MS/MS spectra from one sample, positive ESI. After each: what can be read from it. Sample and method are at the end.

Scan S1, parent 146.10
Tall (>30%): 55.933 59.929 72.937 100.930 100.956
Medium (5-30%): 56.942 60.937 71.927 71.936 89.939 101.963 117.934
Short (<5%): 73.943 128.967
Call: Reads as inorganic or metal-containing ion. Eluted at 0.5 min.

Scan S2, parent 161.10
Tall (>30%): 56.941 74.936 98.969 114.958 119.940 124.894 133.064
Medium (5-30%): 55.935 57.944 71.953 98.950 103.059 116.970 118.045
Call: Reads as inorganic or metal-containing ion. Eluted at 0.5 min.

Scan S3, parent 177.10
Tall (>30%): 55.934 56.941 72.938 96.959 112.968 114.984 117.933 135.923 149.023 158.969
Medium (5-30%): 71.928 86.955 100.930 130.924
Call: Reads as inorganic or metal-containing ion. Eluted at 0.5 min.

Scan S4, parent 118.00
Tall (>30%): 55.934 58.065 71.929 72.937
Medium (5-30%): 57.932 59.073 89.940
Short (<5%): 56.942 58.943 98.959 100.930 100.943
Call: Reads as inorganic or metal-containing ion. Eluted at 0.5 min.

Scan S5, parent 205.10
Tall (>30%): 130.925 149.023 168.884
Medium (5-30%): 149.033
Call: Reads as inorganic or metal-containing ion. A better scan would help confirm this. Eluted at 0.5 min.

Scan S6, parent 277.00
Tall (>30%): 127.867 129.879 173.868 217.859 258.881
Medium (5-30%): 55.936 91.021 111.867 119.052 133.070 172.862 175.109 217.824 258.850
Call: Reads as inorganic or metal-containing ion. Eluted at 0.5 min.

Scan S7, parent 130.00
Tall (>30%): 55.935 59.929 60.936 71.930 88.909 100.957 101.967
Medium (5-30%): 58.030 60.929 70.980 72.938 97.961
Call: Reads as inorganic or metal-containing ion. Eluted at 0.5 min.

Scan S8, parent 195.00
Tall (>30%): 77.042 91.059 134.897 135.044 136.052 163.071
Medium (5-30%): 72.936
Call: Reads as inorganic or metal-containing ion. A better scan would help confirm this. Eluted at 0.6 min.

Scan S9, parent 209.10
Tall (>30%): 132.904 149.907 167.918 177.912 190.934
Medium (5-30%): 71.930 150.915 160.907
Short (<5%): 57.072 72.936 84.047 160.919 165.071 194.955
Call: Reads as inorganic or metal-containing ion. Eluted at 0.6 min.

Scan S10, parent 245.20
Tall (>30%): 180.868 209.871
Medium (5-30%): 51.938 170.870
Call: Reads as inorganic or metal-containing ion. A better scan would help confirm this. Eluted at 0.6 min.

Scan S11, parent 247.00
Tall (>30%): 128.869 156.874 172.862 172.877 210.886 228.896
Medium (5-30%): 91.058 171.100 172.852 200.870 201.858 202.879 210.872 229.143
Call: Reads as inorganic or metal-containing ion. A better scan would help confirm this. Eluted at 0.6 min.

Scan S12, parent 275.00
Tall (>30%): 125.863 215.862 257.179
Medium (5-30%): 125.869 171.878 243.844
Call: Reads as inorganic or metal-containing ion. A better scan would help confirm this. Eluted at 0.6 min.

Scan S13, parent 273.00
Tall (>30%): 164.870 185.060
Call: Reads as inorganic or metal-containing ion. A better scan would help confirm this. Eluted at 0.6 min.

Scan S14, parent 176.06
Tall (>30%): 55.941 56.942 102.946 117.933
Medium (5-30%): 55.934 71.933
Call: Reads as inorganic or metal-containing ion. A better scan would help confirm this. Eluted at 0.6 min.

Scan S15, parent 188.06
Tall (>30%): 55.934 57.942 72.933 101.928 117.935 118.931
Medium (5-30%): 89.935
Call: Reads as inorganic or metal-containing ion. A better scan would help confirm this. Eluted at 0.6 min.

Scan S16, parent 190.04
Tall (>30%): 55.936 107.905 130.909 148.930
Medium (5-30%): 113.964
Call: Reads as inorganic or metal-containing ion. A better scan would help confirm this. Eluted at 0.6 min.

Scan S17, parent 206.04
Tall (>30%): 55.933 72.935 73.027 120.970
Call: Reads as inorganic or metal-containing ion. A better scan would help confirm this. Eluted at 0.6 min.

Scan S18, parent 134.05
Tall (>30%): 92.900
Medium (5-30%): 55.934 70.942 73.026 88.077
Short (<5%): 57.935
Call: Reads as inorganic or metal-containing ion. Eluted at 0.6 min.

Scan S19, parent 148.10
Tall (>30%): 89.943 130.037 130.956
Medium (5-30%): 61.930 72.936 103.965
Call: Reads as inorganic or metal-containing ion. A better scan would help confirm this. Eluted at 0.6 min.

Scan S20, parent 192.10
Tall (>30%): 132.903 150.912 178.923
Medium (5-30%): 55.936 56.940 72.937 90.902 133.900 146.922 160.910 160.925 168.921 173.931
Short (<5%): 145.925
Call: Reads as inorganic or metal-containing ion. The spectrum may be mixed. Eluted at 0.6 min.

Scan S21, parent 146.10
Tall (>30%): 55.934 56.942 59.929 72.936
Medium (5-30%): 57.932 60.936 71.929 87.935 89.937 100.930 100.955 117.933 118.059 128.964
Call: Reads as inorganic or metal-containing ion. Eluted at 0.6 min.

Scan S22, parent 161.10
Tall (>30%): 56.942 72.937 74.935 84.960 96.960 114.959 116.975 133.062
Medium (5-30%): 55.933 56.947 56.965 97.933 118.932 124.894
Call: Reads as inorganic or metal-containing ion. Eluted at 0.6 min.

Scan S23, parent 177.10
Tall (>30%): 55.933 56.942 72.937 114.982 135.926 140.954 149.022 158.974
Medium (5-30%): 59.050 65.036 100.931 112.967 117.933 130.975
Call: Reads as inorganic or metal-containing ion. Eluted at 0.6 min.

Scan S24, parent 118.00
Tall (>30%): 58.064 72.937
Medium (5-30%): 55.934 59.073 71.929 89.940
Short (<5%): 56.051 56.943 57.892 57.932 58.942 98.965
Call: Reads as inorganic or metal-containing ion. Eluted at 0.6 min.

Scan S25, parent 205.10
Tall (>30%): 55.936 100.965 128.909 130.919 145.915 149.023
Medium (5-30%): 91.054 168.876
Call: Reads as inorganic or metal-containing ion. A better scan would help confirm this. Eluted at 0.6 min.

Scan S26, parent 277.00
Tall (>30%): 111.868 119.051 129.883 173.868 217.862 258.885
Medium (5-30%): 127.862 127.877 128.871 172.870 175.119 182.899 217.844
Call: Reads as inorganic or metal-containing ion. Eluted at 0.6 min.

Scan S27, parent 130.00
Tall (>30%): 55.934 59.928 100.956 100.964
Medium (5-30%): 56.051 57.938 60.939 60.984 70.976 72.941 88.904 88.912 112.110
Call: Reads as inorganic or metal-containing ion. Eluted at 0.6 min.

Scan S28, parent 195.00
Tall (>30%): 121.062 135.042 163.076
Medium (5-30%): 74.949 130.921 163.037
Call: Reads as inorganic or metal-containing ion. A better scan would help confirm this. Eluted at 0.6 min.

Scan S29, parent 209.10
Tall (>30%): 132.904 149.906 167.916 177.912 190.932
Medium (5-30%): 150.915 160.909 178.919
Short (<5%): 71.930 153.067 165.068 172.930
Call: Reads as inorganic or metal-containing ion. Eluted at 0.6 min.

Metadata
Source: Mus musculus
Acquired on: ABI Sciex 5600 TripleTOF
Study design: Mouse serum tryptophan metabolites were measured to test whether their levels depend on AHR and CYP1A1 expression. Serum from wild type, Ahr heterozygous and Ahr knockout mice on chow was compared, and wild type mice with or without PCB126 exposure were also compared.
Genotype: wild type
Material: serum
Treatment: none (chow diet)
This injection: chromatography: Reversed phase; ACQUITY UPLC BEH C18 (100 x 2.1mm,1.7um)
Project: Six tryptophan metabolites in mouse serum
